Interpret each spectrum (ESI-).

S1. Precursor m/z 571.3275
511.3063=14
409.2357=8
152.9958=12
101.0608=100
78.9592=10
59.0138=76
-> Tentative composition C33H47O8-. Collision energy 27.5.
Assigned peaks: m/z 59.0138 C2H3O2-; m/z 101.0608 C5H9O2-; m/z 511.3063 C31H43O6- loss of C2H4O2

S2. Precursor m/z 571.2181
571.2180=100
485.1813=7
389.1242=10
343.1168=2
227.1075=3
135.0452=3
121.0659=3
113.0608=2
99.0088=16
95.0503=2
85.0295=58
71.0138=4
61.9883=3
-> Tentative composition C30H35O11-. Collision energy 27.5.
Assigned peaks: m/z 71.0138 C3H3O2-; m/z 85.0295 C4H5O2-; m/z 99.0088 C4H3O3-; m/z 121.0659 C8H9O-; m/z 135.0452 C8H7O2-; m/z 227.1075 C15H15O2-; m/z 389.1242 C20H21O8-; m/z 571.2180 precursor

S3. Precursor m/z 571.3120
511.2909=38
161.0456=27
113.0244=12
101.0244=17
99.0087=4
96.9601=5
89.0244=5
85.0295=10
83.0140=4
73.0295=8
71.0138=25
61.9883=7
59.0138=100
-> Tentative composition C29H47O11-. Collision energy 27.5.
Assigned peaks: m/z 59.0138 C2H3O2-; m/z 71.0138 C3H3O2-; m/z 73.0295 C3H5O2-; m/z 85.0295 C4H5O2-; m/z 89.0244 C3H5O3-; m/z 101.0244 C4H5O3-; m/z 113.0244 C5H5O3-; m/z 161.0456 C6H9O5-

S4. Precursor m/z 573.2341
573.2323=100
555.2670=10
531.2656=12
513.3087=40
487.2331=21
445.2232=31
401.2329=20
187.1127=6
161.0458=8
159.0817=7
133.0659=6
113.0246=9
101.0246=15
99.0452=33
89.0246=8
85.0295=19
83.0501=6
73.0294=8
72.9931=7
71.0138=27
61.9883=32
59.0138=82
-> Tentative composition C30H37O11-. Collision energy 27.5.
Assigned peaks: m/z 59.0138 C2H3O2-; m/z 71.0138 C3H3O2-; m/z 72.9931 C2HO3-; m/z 73.0294 C3H5O2-; m/z 83.0501 C5H7O-; m/z 85.0295 C4H5O2-; m/z 89.0246 C3H5O3-; m/z 99.0452 C5H7O2-; m/z 101.0246 C4H5O3-; m/z 113.0246 C5H5O3-; m/z 133.0659 C9H9O-; m/z 159.0817 C11H11O-; m/z 161.0458 C6H9O5-; m/z 187.1127 C13H15O-; m/z 445.2232 C25H33O7-; m/z 573.2323 precursor

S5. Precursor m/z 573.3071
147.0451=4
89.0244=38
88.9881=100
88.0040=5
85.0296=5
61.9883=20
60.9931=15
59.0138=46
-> Tentative composition C32H45O9-. Collision energy 27.5.
Assigned peaks: m/z 59.0138 C2H3O2-; m/z 60.9931 CHO3-; m/z 85.0296 C4H5O2-; m/z 88.9881 C2HO4-; m/z 89.0244 C3H5O3-

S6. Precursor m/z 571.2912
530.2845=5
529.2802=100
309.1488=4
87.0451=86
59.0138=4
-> Tentative composition C32H43O9-. Collision energy 27.5.

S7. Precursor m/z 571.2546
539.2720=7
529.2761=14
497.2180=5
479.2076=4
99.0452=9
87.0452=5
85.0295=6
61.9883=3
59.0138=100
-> Tentative composition C31H39O10-. Collision energy 27.5.
Assigned peaks: m/z 59.0138 C2H3O2-; m/z 85.0295 C4H5O2-; m/z 87.0452 C4H7O2-; m/z 99.0452 C5H7O2-; m/z 497.2180 C28H33O8- loss of C3H6O2

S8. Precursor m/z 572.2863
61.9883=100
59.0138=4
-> Tentative composition C31H42NO9-. Collision energy 27.5.
Assigned peaks: m/z 59.0138 C2H3O2-

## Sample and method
Source given for the study: Melia azedarach
MS platform: Q Exactive
Study: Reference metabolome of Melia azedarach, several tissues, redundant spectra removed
